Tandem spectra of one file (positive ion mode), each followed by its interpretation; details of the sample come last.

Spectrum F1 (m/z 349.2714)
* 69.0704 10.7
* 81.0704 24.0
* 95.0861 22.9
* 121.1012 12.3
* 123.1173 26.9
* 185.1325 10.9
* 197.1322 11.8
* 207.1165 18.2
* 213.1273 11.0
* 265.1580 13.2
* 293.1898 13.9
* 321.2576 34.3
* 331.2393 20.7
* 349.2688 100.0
Fragments with one fitting formula: 95.0861 C7H11+, 81.0704 C6H9+, 69.0704 C5H9+. Retention 6.8 min.

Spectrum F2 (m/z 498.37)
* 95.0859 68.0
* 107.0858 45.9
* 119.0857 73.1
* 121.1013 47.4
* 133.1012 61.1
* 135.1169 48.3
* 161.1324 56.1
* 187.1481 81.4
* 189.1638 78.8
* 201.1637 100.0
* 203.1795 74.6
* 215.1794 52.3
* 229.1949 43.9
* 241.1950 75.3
Fragments with one fitting formula: 161.1324 C12H17+, 119.0857 C9H11+, 107.0858 C8H11+, 95.0859 C7H11+. Retention 6.7 min.

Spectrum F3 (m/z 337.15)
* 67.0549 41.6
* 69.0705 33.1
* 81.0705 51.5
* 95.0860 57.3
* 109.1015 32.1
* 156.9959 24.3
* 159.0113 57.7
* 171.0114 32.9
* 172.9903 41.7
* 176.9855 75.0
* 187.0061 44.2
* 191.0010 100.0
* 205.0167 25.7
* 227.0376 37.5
Fragments with one fitting formula: 109.1015 C8H13+, 95.0860 C7H11+, 81.0705 C6H9+, 69.0705 C5H9+. Retention 6.9 min.

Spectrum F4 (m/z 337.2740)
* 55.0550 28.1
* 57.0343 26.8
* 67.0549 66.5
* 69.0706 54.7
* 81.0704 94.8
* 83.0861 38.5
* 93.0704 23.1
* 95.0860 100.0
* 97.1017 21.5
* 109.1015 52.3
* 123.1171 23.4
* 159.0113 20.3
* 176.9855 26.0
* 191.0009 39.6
Fragments with one fitting formula: 109.1015 C8H13+, 97.1017 C7H13+, 95.0860 C7H11+, 93.0704 C7H9+, 83.0861 C6H11+, 81.0704 C6H9+. Retention 6.9 min.

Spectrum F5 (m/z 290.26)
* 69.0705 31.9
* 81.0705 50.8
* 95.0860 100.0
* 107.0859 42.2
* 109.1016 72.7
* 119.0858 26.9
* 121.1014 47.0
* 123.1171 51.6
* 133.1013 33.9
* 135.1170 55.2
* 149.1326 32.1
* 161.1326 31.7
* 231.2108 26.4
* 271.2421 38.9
Fragments with one fitting formula: 161.1326 C12H17+, 149.1326 C11H17+, 119.0858 C9H11+, 109.1016 C8H13+, 107.0859 C8H11+, 95.0860 C7H11+, 81.0705 C6H9+, 69.0705 C5H9+. Retention 6.7 min.

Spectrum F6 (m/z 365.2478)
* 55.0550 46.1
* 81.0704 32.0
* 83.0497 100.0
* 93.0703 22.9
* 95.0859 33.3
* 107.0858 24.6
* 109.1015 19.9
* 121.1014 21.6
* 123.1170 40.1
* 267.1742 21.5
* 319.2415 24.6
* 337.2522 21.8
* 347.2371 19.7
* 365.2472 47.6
Fragments with one fitting formula: 109.1015 C8H13+, 107.0858 C8H11+, 95.0859 C7H11+, 93.0703 C7H9+, 83.0497 C5H7O+, 81.0704 C6H9+. Retention 6.7 min.

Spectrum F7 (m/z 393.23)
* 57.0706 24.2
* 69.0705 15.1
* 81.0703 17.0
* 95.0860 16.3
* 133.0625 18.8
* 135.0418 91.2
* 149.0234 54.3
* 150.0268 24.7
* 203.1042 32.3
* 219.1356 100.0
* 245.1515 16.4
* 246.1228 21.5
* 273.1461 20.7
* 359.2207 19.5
Fragments with one fitting formula: 95.0860 C7H11+, 81.0703 C6H9+, 69.0705 C5H9+. Retention 6.7 min.

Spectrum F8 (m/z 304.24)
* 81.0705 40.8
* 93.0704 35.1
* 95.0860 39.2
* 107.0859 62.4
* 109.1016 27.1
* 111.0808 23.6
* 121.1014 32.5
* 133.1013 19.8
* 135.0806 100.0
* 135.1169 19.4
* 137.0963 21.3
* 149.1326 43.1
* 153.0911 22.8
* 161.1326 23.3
Fragments with one fitting formula: 161.1326 C12H17+, 149.1326 C11H17+, 137.0963 C9H13O+, 135.0806 C9H11O+, 111.0808 C7H11O+, 109.1016 C8H13+, 107.0859 C8H11+, 95.0860 C7H11+, 93.0704 C7H9+, 81.0705 C6H9+. Retention 6.8 min.

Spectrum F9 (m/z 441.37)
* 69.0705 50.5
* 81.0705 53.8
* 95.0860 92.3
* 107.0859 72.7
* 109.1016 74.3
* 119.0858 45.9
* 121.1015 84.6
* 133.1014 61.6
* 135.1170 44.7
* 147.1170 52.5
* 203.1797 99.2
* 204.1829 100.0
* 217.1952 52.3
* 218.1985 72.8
Fragments with one fitting formula: 147.1170 C11H15+, 119.0858 C9H11+, 109.1016 C8H13+, 107.0859 C8H11+, 95.0860 C7H11+, 81.0705 C6H9+, 69.0705 C5H9+. Retention 6.9 min.

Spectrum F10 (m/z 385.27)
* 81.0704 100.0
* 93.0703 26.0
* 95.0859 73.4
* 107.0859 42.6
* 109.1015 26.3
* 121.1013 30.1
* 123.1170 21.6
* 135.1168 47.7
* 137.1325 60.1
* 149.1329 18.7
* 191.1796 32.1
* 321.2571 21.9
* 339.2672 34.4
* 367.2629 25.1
Fragments with one fitting formula: 149.1329 C11H17+, 137.1325 C10H17+, 109.1015 C8H13+, 107.0859 C8H11+, 95.0859 C7H11+, 93.0703 C7H9+, 81.0704 C6H9+. Retention 6.8 min.

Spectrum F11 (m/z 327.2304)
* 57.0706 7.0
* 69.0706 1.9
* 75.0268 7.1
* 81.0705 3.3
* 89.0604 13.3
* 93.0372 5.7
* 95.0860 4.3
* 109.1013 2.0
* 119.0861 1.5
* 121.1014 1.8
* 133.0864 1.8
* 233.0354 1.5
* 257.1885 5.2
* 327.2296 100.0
Fragments with one fitting formula: 119.0861 C9H11+, 109.1013 C8H13+, 95.0860 C7H11+, 89.0604 C4H9O2+, 81.0705 C6H9+. Possible markers: 89.0604 (polyethylene glycol unit). Retention 6.6 min.

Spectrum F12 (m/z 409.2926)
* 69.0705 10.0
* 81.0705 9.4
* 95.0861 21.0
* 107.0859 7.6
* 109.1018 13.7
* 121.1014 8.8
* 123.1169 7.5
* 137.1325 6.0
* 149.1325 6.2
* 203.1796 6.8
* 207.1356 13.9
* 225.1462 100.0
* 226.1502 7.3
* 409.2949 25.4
Fragments with one fitting formula: 149.1325 C11H17+, 137.1325 C10H17+, 109.1018 C8H13+, 107.0859 C8H11+, 95.0861 C7H11+, 81.0705 C6H9+, 69.0705 C5H9+. Retention 6.9 min.

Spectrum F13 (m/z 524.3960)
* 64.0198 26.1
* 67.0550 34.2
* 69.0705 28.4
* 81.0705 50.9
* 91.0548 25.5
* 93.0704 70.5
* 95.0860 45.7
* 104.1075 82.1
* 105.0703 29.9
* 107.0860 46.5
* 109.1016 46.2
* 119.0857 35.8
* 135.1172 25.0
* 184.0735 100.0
Fragments with one fitting formula: 119.0857 C9H11+, 109.1016 C8H13+, 107.0860 C8H11+, 105.0703 C8H9+, 104.1075 C5H14NO+, 95.0860 C7H11+, 93.0704 C7H9+, 91.0548 C7H7+, 81.0705 C6H9+, 69.0705 C5H9+. Possible markers: 104.1075 (choline), 91.0548 (benzyl or tropylium). Retention 6.8 min.

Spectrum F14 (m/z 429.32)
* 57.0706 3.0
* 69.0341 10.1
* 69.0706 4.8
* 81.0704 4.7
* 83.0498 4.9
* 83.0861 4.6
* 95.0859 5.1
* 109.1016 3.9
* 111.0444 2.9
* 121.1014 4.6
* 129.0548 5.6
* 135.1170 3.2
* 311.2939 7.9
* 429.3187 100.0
Fragments with one fitting formula: 129.0548 C6H9O3+, 111.0444 C6H7O2+, 109.1016 C8H13+, 95.0859 C7H11+, 83.0861 C6H11+, 83.0498 C5H7O+, 81.0704 C6H9+, 69.0341 C4H5O+. Retention 6.8 min.

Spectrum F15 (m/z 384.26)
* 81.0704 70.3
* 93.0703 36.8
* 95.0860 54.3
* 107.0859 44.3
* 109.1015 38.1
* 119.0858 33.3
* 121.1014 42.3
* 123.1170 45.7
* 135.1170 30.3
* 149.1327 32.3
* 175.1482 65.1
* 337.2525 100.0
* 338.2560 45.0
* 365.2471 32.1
Tentative composition C25H35O3+. The selected precursor is its M+1 isotope peak. Retention 6.7 min.

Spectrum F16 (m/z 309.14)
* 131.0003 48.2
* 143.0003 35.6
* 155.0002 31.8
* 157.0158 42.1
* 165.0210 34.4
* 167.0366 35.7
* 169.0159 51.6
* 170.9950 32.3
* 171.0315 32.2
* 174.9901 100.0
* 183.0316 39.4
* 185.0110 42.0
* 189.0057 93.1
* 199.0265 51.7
Probably not a sample metabolite as such: nickel adduct ion, NiC13H31O2S+. Retention 6.7 min.

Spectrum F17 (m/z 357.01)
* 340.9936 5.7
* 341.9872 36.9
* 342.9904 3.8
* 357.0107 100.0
Tentative composition C16H13Cl2O5+. The selected precursor is its M+2 isotope peak. Retention 6.9 min.

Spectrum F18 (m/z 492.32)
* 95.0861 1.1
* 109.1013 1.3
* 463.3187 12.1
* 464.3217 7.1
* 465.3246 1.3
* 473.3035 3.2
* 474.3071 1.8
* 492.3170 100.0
Fragments with one fitting formula: 109.1013 C8H13+, 95.0861 C7H11+. Retention 6.8 min.

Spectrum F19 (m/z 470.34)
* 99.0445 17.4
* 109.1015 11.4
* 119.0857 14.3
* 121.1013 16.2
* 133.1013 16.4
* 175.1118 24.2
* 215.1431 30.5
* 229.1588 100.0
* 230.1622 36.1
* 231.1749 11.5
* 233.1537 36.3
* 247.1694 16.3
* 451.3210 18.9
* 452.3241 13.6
Fragments with one fitting formula: 119.0857 C9H11+, 109.1015 C8H13+, 99.0445 C5H7O2+. Retention 6.8 min.

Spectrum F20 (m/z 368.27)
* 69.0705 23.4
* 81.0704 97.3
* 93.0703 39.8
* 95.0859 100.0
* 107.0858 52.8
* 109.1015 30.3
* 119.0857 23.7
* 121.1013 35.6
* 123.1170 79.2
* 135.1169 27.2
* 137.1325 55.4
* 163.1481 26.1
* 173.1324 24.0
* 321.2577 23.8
Fragments with one fitting formula: 173.1324 C13H17+, 163.1481 C12H19+, 137.1325 C10H17+, 119.0857 C9H11+, 109.1015 C8H13+, 107.0858 C8H11+, 95.0859 C7H11+, 93.0703 C7H9+, 81.0704 C6H9+, 69.0705 C5H9+. Retention 6.8 min.

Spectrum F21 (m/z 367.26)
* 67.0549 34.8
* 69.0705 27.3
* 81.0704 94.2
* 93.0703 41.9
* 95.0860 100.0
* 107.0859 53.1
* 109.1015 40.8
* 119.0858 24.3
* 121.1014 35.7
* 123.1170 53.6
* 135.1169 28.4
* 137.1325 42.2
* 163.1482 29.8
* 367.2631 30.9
Fragments with one fitting formula: 163.1482 C12H19+, 137.1325 C10H17+, 119.0858 C9H11+, 109.1015 C8H13+, 107.0859 C8H11+, 95.0860 C7H11+, 93.0703 C7H9+, 81.0704 C6H9+, 69.0705 C5H9+, 67.0549 C5H7+. Retention 6.7 min.

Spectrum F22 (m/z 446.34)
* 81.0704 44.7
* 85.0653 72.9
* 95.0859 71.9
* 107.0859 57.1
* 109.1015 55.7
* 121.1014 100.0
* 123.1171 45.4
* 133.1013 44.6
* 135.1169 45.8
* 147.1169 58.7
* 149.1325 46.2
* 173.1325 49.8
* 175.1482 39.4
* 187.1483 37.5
Fragments with one fitting formula: 173.1325 C13H17+, 149.1325 C11H17+, 147.1169 C11H15+, 109.1015 C8H13+, 107.0859 C8H11+, 95.0859 C7H11+, 85.0653 C5H9O+, 81.0704 C6H9+. Retention 6.9 min.

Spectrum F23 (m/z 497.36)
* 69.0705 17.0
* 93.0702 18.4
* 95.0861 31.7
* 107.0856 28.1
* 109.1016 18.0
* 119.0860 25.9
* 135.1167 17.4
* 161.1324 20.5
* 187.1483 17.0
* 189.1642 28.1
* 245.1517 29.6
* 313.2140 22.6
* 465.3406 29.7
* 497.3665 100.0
Fragments with one fitting formula: 161.1324 C12H17+, 119.0860 C9H11+, 109.1016 C8H13+, 107.0856 C8H11+, 95.0861 C7H11+, 93.0702 C7H9+, 69.0705 C5H9+. Retention 6.8 min.

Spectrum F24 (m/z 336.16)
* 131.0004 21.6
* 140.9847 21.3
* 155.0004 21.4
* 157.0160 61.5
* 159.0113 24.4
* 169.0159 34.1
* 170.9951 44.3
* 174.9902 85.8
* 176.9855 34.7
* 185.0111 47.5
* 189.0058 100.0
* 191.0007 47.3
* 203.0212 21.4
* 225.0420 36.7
Likely metal adduct ion. Retention 6.9 min.

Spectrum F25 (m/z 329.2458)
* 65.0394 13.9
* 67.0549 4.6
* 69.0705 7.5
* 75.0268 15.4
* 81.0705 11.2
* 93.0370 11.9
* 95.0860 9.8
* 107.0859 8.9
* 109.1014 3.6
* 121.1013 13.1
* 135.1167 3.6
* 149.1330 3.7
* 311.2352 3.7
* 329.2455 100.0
Fragments with one fitting formula: 149.1330 C11H17+, 109.1014 C8H13+, 107.0859 C8H11+, 95.0860 C7H11+, 81.0705 C6H9+, 69.0705 C5H9+. Retention 6.7 min.

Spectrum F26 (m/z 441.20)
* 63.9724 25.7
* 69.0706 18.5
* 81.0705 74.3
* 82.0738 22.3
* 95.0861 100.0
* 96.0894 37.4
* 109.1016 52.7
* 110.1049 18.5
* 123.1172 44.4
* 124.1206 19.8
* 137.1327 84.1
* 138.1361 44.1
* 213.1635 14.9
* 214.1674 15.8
Fragments with one fitting formula: 137.1327 C10H17+, 109.1016 C8H13+, 95.0861 C7H11+, 81.0705 C6H9+. Retention 6.8 min.

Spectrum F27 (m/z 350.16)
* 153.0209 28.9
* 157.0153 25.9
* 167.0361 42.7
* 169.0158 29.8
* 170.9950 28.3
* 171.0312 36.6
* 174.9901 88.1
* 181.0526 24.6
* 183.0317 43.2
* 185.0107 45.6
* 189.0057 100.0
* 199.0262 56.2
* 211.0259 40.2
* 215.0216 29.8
Probably not a sample metabolite as such: nickel adduct ion, NiC15H32O5+. Retention 6.7 min.

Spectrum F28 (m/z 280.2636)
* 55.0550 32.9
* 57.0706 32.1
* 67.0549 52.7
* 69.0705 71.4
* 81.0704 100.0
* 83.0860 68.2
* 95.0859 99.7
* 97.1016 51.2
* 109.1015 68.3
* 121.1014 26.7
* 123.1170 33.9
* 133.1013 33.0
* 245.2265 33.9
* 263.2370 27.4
Fragments with one fitting formula: 109.1015 C8H13+, 97.1016 C7H13+, 95.0859 C7H11+, 83.0860 C6H11+, 81.0704 C6H9+, 69.0705 C5H9+, 67.0549 C5H7+. Retention 6.7 min.

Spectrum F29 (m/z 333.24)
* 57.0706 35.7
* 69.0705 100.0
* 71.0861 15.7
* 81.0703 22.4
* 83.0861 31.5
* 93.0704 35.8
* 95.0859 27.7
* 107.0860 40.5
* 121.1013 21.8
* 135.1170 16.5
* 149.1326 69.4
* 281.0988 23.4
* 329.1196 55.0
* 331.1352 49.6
Fragments with one fitting formula: 149.1326 C11H17+, 107.0860 C8H11+, 95.0859 C7H11+, 93.0704 C7H9+, 83.0861 C6H11+, 81.0703 C6H9+, 71.0861 C5H11+, 69.0705 C5H9+. Retention 6.9 min.

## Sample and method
Source: Euphorbiaceae
Mass spectrometer: Q-Exactive Plus
Preparation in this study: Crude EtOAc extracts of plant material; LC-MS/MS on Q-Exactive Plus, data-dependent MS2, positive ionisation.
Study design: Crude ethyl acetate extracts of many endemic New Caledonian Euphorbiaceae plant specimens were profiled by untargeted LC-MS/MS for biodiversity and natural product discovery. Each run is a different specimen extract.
Extract: ethyl acetate
Material: plant crude extract
Setting: New Caledonia
Method: Q-Exactive Plus, ddMS2, positive mode
Title: New Caledonian Euphorbiaceae part2
Repository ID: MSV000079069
